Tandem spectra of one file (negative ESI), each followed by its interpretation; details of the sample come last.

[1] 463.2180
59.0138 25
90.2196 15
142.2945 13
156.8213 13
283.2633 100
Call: The ion is C21H35O11-. This ion alone may not settle the call. Estimated probability 0.93. The spectrum may be mixed. Observed at 365 s. CE 30.
Peak assignments: m/z 59.0138 C2H3O2-

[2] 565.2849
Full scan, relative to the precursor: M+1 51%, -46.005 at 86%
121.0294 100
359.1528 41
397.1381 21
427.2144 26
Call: Ion formula probably C26H45O13-. This ion alone may not settle the call. Estimated probability 0.55. Observed at 365 s. CE 30.
Peak assignments: m/z 121.0294 C7H5O2-

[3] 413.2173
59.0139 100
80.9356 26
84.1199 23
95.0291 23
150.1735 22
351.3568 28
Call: The ion is C21H33O8-. A better scan would help confirm this. Some main peaks are unassigned, so the spectrum may be mixed. The spectrum may be mixed. Observed at 365 s. CE 30.

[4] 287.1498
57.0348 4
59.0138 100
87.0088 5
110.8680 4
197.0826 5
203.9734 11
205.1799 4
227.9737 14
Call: Ion formula probably C14H23O6-. Estimated probability 0.57. The spectrum may be mixed. Observed at 366 s. CE 30.
Peak assignments: m/z 57.0348 C3H5O-; m/z 59.0138 C2H3O2-; m/z 87.0088 C3H3O3-; m/z 197.0826 C10H13O4- (loss of C4H10O2)

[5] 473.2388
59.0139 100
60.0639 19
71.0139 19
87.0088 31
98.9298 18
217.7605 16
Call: Ion formula probably C23H37O10-. A better scan would help confirm this. Estimated probability 0.71. The spectrum may be mixed. Observed at 366 s. CE 30.
Peak assignments: m/z 59.0139 C2H3O2-; m/z 71.0139 C3H3O2-; m/z 87.0088 C3H3O3-

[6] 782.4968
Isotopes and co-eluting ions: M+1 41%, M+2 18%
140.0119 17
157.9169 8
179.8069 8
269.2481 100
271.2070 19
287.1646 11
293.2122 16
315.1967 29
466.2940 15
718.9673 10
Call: Likely formula C42H74NO10P ([M-H]-, ion C42H73NO10P-). Estimated probability 0.72. Observed at 366 s. CE 30.
Peak assignments: m/z 140.0119 C2H7NO4P-; m/z 269.2481 C17H33O2-; m/z 271.2070 C19H27O-; m/z 287.1646 C18H23O3-; m/z 293.2122 C18H29O3-; m/z 315.1967 C20H27O3-; m/z 466.2940 C22H45NO7P-
Chance of each structure for C42H74NO10P [M-H]-: CCCCCCCCCCCCCCCCC(=O)OCC(COP(=O)(O)OCCN)OC(=O)CCCC=CCC1C=CC(=O)C1C=CC(O)CCCCC (in silico) 10%; CCCCCCCCCCCCCCCCC(=O)OC(COC(=O)CCCC=CCC1C=CC(=O)C1C=CC(O)CCCCC)COP(=O)(O)OCCN (in silico) 9%; other 81%

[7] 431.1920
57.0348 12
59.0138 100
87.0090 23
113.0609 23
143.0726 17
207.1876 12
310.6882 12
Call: No annotation. The spectrum may be mixed. Observed at 367 s. CE 30.

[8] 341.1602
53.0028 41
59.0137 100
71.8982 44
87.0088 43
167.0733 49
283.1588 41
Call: Ion formula probably C17H25O7-. Estimated probability 0.60. The spectrum may be mixed. Observed at 367 s. CE 30.
Peak assignments: m/z 53.0028 C3HO-; m/z 59.0137 C2H3O2-; m/z 87.0088 C3H3O3-

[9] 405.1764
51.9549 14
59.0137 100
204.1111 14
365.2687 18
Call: The ion is C18H29O10-. A better scan would help confirm this. Estimated probability 0.95. The spectrum may be mixed. Observed at 367 s. CE 30.
Peak assignments: m/z 59.0137 C2H3O2-

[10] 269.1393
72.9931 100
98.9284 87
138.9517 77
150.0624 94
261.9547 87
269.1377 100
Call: The ion is C14H21O5-. A better scan would help confirm this. The spectrum may be mixed. Observed at 367 s. CE 30.

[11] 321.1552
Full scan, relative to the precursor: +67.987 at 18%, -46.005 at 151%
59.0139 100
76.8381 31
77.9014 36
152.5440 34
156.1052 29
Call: Ion formula probably C14H25O8-. Some main peaks are unassigned, so the spectrum may be mixed. Observed at 367 s. CE 30.

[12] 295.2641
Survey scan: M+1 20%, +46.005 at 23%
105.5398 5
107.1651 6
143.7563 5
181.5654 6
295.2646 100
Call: Ion formula probably C19H35O2-. A better scan would help confirm this. Observed at 368 s. CE 30.

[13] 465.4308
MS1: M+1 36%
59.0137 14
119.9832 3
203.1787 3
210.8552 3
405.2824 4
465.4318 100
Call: Ion formula probably C30H57O3-. A better scan would help confirm this. Estimated probability 0.71. Observed at 368 s. CE 30.
Peak assignments: m/z 59.0137 C2H3O2-; m/z 465.4318 precursor

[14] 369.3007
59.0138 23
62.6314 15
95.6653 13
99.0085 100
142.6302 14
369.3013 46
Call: Likely formula C22H42O4 ([M-H]-, ion C22H41O4-). Estimated probability 0.92. The spectrum may be mixed. Observed at 368 s. CE 30.
Peak assignments: m/z 59.0138 C2H3O2-; m/z 99.0085 C4H3O3-; m/z 369.3013 precursor
Chance of each structure for C22H42O4 [M-H]-: 4-octadecoxy-4-oxobutanoic acid, CCCCCCCCCCCCCCCCCCOC(=O)CCC(=O)O 30%; 4-(16-methylheptadecoxy)-4-oxobutanoic acid, CC(C)CCCCCCCCCCCCCCCOC(=O)CCC(=O)O 9%; other 61%

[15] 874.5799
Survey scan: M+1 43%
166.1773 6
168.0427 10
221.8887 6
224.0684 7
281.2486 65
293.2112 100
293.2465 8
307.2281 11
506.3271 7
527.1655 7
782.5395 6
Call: Probably PC 36:3;O2, C44H82NO10P, as [M+CH3COO]-. Estimated probability 0.75. Observed at 368 s. CE 30.
Peak assignments: m/z 168.0427 C4H11NO4P-; m/z 224.0684 C7H15NO5P-; m/z 281.2486 C18H33O2-; m/z 293.2112 C18H29O3-; m/z 307.2281 C19H31O3-

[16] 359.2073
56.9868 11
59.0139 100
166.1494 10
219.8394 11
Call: Ion formula probably C18H31O7-. Estimated probability 0.64. The spectrum may be mixed. Observed at 368 s. CE 30.
Peak assignments: m/z 59.0139 C2H3O2-

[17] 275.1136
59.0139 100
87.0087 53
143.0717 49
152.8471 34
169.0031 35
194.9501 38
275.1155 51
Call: Ion formula probably C12H19O7-. Estimated probability 0.57. The spectrum may be mixed. Observed at 368 s. CE 30.
Peak assignments: m/z 59.0139 C2H3O2-; m/z 87.0087 C3H3O3-; m/z 143.0717 C7H11O3-; m/z 275.1155 precursor

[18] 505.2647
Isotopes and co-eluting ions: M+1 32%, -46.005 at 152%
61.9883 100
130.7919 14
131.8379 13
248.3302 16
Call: Ion formula probably C24H41O11-. This ion alone may not settle the call. Some main peaks are unassigned, so the spectrum may be mixed. Observed at 368 s. CE 30.

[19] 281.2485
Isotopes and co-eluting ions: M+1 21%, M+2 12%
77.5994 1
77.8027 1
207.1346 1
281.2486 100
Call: The ion is C18H33O2-. Possibly formed in the source. Observed at 369 s. CE 30.

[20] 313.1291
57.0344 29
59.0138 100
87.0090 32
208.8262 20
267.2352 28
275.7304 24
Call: Ion formula probably C15H21O7-. A better scan would help confirm this. Estimated probability 0.83. The spectrum may be mixed. Observed at 369 s. CE 30.
Peak assignments: m/z 57.0344 C3H5O-; m/z 59.0138 C2H3O2-; m/z 87.0090 C3H3O3-

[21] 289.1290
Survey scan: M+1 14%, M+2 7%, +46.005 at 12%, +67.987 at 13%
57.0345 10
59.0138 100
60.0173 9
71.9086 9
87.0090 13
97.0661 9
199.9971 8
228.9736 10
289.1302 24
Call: Ion formula probably C13H21O7-. Estimated probability 0.77. Observed at 369 s. CE 30.
Peak assignments: m/z 57.0345 C3H5O-; m/z 59.0138 C2H3O2-; m/z 87.0090 C3H3O3-; m/z 97.0661 C6H9O-; m/z 289.1302 precursor

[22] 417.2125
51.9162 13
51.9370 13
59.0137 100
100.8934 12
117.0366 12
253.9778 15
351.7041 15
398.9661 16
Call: The ion is C20H33O9-. A better scan would help confirm this. Estimated probability 0.96. The spectrum may be mixed. Observed at 369 s. CE 30.
Peak assignments: m/z 59.0137 C2H3O2-

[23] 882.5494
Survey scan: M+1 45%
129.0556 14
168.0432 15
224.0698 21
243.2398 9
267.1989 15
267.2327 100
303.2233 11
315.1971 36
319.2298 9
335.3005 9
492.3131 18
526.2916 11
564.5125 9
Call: Likely formula C46H80NO10P ([M+HCOO]-, ion C47H81NO12P-). A better scan would help confirm this. Estimated probability 0.75. Observed at 369 s. CE 30.
Peak assignments: m/z 129.0556 C6H9O3-; m/z 168.0432 C4H11NO4P-; m/z 224.0698 C7H15NO5P-; m/z 267.1989 C19H25N-•; m/z 267.2327 C17H31O2-; m/z 315.1971 C20H27O3-; m/z 564.5125 C32H71NO4P-

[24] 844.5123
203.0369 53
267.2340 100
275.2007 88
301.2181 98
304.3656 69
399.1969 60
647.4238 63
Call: Ion formula probably C47H75NO10P-. Estimated probability 0.70. Observed at 370 s. CE 30.
Peak assignments: m/z 275.2007 C18H27O2-; m/z 301.2181 C20H29O2-; m/z 399.1969 C27H27O3-; m/z 647.4238 C41H60O4P-

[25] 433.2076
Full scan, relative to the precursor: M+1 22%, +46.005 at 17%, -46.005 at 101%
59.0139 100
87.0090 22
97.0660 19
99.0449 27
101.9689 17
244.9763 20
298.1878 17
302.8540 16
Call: The ion is C20H33O10-. A better scan would help confirm this. Estimated probability 0.95. Observed at 371 s. CE 30.
Peak assignments: m/z 59.0139 C2H3O2-; m/z 87.0090 C3H3O3-; m/z 97.0660 C6H9O-; m/z 99.0449 C5H7O2-

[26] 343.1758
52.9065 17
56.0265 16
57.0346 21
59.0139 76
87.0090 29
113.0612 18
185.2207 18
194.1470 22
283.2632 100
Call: The ion is C17H27O7-. A better scan would help confirm this. Estimated probability 0.91. The spectrum may be mixed. Observed at 371 s. CE 30.
Peak assignments: m/z 57.0346 C3H5O-; m/z 59.0139 C2H3O2-; m/z 87.0090 C3H3O3-; m/z 113.0612 C6H9O2-

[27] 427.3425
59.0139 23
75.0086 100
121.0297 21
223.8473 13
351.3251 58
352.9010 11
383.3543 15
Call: Ion formula probably C25H47O5-. This ion alone may not settle the call. Estimated probability 0.82. The spectrum may be mixed. Observed at 371 s. CE 30.
Peak assignments: m/z 59.0139 C2H3O2-; m/z 75.0086 C2H3O3-; m/z 121.0297 C7H5O2-

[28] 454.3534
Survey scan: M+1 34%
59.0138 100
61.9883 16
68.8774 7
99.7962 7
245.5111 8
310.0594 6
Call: Ion formula probably C26H48NO5-. A better scan would help confirm this. Estimated probability 0.83. Observed at 371 s. CE 30.
Peak assignments: m/z 59.0138 C2H3O2-

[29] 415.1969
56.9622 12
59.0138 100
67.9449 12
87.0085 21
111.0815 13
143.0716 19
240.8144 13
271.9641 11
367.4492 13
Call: Ion formula probably C20H31O9-. Estimated probability 0.71. The spectrum may be mixed. Observed at 371 s. CE 30.
Peak assignments: m/z 59.0138 C2H3O2-; m/z 87.0085 C3H3O3-; m/z 111.0815 C7H11O-; m/z 143.0716 C7H11O3-

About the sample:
Species: Caenorhabditis elegans
Mass spectrometer: Thermo Orbitrap ID-X Tribrid
Medium: NGM plates with OP50, 51 mM NaCl
Material: whole worms (day 1 adults)
Method: negative mode lipidomics, C18
Time: day 1 adult
Genotype: wild type
Sample metadata: sample source: C.Elegans tissue
Dataset: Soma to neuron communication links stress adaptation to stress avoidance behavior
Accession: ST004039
